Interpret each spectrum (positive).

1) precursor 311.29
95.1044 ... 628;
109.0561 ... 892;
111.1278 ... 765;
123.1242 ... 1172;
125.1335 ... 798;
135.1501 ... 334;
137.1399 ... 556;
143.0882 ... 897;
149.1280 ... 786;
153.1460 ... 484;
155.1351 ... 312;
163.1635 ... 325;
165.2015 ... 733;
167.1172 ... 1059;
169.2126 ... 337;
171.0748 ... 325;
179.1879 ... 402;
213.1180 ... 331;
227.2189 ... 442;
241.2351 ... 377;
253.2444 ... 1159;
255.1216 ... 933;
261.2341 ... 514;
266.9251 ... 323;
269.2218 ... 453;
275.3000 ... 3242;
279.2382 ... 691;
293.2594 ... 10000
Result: No confident match or formula. Eluted at 27.5 min.

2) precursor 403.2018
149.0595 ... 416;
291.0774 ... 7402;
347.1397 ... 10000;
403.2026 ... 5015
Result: No annotation. Eluted at 24.5 min.

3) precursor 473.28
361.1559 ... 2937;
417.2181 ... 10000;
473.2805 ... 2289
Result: No annotation. Eluted at 27.5 min.

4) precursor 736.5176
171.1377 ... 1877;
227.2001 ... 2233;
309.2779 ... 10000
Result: Low-mass fragments fit 171.1377 C10H19O2+. Eluted at 24.7 min.

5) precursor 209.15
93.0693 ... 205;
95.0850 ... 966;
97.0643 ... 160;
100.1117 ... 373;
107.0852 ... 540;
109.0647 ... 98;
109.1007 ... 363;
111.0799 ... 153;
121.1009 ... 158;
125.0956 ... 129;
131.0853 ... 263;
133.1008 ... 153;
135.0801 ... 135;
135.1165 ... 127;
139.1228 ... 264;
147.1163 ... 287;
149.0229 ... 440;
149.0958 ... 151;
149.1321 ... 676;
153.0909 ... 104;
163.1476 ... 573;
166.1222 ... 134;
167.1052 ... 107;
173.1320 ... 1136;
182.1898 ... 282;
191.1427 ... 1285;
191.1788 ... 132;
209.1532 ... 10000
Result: Low-mass fragments fit 166.1222 C10H16NO+, 149.0958 C10H13O+, 135.1165 C10H15+, 135.0801 C9H11O+, 133.1008 C10H13+, 100.1117 C6H14N+. Eluted at 24.2 min.

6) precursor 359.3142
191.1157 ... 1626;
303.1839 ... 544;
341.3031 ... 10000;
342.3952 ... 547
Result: Unassigned. Eluted at 28.4 min.

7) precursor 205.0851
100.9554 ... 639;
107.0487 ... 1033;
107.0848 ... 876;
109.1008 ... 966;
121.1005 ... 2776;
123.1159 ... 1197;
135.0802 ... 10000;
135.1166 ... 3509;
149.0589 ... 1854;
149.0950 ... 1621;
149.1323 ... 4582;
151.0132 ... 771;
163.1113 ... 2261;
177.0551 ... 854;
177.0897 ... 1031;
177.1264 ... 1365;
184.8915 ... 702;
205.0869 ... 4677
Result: Low-mass fragments fit 135.0802 C9H11O+, 109.1008 C8H13+, 107.0848 C8H11+, 107.0487 C7H7O+. Eluted at 25.4 min.

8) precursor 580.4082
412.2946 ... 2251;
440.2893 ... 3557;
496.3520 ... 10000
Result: No confident match or formula. Eluted at 27.4 min.

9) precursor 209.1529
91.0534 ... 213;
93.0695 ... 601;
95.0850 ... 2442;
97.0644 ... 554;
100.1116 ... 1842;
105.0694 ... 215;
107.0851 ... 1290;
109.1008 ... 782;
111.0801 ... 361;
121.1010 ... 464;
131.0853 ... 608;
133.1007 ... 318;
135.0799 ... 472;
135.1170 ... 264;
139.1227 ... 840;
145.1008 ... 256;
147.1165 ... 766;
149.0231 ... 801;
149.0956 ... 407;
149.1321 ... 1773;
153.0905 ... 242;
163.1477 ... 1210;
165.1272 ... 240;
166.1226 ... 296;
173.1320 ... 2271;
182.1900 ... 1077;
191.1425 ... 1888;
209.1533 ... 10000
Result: Low-mass fragments fit 166.1226 C10H16NO+, 165.1272 C11H17O+, 163.1477 C12H19+, 149.1321 C11H17+, 149.0956 C10H13O+, 147.1165 C11H15+, 139.1227 C8H15N2+, 135.1170 C10H15+, 135.0799 C9H11O+, 133.1007 C10H13+, 121.1010 C9H13+, 111.0801 C7H11O+, 109.1008 C8H13+, 107.0851 C8H11+, 105.0694 C8H9+, 100.1116 C6H14N+, 97.0644 C6H9O+, 95.0850 C7H11+, 93.0695 C7H9+, 91.0534 C7H7+. Eluted at 26.5 min.

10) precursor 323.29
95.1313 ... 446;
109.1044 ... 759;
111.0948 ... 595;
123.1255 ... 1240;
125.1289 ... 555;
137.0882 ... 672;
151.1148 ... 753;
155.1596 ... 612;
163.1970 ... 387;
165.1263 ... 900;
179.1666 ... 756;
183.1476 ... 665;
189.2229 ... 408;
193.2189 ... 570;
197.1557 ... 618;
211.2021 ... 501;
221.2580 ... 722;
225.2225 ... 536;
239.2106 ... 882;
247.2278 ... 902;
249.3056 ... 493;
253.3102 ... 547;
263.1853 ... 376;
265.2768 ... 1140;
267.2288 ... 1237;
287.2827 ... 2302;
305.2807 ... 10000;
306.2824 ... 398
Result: Unassigned. Eluted at 25.0 min.

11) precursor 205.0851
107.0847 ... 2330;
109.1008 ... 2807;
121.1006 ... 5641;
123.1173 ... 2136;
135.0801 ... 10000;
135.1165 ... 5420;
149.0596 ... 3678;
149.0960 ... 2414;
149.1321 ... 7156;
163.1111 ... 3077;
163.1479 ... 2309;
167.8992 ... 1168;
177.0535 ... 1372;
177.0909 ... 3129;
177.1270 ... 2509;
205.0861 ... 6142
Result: Low-mass fragments fit 149.0960 C10H13O+, 135.0801 C9H11O+, 109.1008 C8H13+, 107.0847 C8H11+. Eluted at 24.3 min.

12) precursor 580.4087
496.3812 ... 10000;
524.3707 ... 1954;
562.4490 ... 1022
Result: No annotation. Eluted at 26.2 min.

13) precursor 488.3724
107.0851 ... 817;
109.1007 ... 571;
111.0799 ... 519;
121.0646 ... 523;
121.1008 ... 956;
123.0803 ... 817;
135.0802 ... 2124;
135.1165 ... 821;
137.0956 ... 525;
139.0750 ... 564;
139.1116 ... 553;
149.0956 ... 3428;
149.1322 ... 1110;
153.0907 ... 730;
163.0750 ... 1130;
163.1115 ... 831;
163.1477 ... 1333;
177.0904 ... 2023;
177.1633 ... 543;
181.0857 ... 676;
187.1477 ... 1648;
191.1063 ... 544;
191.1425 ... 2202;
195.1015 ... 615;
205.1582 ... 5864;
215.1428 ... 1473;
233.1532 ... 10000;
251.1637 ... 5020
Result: Low-mass fragments fit 163.1477 C12H19+, 163.1115 C11H15O+, 149.1322 C11H17+, 149.0956 C10H13O+, 139.1116 C9H15O+, 137.0956 C9H13O+, 135.1165 C10H15+, 135.0802 C9H11O+, 123.0803 C8H11O+, 121.1008 C9H13+, 121.0646 C8H9O+, 111.0799 C7H11O+, 109.1007 C8H13+, 107.0851 C8H11+. Eluted at 28.3 min.

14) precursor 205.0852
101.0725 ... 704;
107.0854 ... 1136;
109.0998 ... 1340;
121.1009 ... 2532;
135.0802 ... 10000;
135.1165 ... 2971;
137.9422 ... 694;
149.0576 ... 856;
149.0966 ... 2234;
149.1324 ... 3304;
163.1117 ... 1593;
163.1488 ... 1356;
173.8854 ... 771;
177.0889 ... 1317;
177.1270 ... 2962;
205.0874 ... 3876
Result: Low-mass fragments fit 135.0802 C9H11O+, 121.1009 C9H13+, 107.0854 C8H11+. Eluted at 26.4 min.

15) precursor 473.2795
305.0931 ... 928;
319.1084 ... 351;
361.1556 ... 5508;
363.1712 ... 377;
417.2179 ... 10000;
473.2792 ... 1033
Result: No confident match or formula. Eluted at 26.5 min.

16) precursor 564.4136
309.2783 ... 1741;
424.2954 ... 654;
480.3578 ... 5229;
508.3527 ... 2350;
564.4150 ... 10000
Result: Unassigned. Eluted at 24.5 min.

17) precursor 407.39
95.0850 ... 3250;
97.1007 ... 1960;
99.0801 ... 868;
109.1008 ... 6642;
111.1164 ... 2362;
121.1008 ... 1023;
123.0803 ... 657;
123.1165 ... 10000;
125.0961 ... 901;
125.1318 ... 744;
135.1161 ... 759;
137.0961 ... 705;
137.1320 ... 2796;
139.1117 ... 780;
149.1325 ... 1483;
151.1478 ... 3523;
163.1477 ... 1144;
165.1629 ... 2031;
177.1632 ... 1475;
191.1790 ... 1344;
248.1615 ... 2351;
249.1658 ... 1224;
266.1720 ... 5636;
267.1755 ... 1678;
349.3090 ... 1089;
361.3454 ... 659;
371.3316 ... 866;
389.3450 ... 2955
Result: Low-mass fragments fit 165.1629 C12H21+, 163.1477 C12H19+, 151.1478 C11H19+, 149.1325 C11H17+, 139.1117 C9H15O+, 137.1320 C10H17+, 137.0961 C9H13O+, 135.1161 C10H15+, 125.1318 C9H17+, 125.0961 C8H13O+, 123.1165 C9H15+, 123.0803 C8H11O+, 121.1008 C9H13+, 111.1164 C8H15+, 109.1008 C8H13+, 99.0801 C6H11O+, 97.1007 C7H13+, 95.0850 C7H11+. Eluted at 26.9 min.

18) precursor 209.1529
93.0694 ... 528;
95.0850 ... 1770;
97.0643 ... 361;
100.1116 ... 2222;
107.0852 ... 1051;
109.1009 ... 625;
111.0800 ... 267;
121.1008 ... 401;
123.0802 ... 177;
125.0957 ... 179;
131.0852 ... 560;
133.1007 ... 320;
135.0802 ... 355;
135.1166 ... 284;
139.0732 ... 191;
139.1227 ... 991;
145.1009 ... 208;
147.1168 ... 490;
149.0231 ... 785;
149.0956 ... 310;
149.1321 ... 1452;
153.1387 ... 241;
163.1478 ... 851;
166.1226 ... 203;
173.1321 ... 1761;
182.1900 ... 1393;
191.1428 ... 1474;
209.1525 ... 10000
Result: Low-mass fragments fit 166.1226 C10H16NO+, 163.1478 C12H19+, 153.1387 C9H17N2+, 149.1321 C11H17+, 149.0956 C10H13O+, 147.1168 C11H15+, 139.1227 C8H15N2+, 135.1166 C10H15+, 135.0802 C9H11O+, 133.1007 C10H13+, 125.0957 C8H13O+, 123.0802 C8H11O+, 121.1008 C9H13+, 111.0800 C7H11O+, 109.1009 C8H13+, 107.0852 C8H11+, 100.1116 C6H14N+, 97.0643 C6H9O+, 95.0850 C7H11+, 93.0694 C7H9+. Eluted at 25.4 min.

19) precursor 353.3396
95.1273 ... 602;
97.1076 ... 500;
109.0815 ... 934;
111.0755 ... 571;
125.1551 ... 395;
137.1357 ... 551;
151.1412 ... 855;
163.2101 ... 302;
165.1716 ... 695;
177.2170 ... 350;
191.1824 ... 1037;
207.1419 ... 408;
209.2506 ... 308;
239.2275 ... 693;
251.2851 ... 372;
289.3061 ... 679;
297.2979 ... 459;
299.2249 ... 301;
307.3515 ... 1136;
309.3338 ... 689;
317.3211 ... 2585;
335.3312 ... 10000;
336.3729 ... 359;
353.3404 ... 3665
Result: Not annotated. Eluted at 28.2 min.

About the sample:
Source: Homo sapiens
MS platform: LTQ Orbitrap Velos
Study design: Primary human microvascular endothelial cells were infected with icMERS-CoV or mock-treated, and lipids were profiled over a 0 to 48 h time course. The design compares infected cells with time-matched mock controls to capture the host lipidome response.
Material: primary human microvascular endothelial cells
Time: 0 h
Treatment: icMERS-CoV infection
Extract: MPLEx chloroform phase (lipids)
Method: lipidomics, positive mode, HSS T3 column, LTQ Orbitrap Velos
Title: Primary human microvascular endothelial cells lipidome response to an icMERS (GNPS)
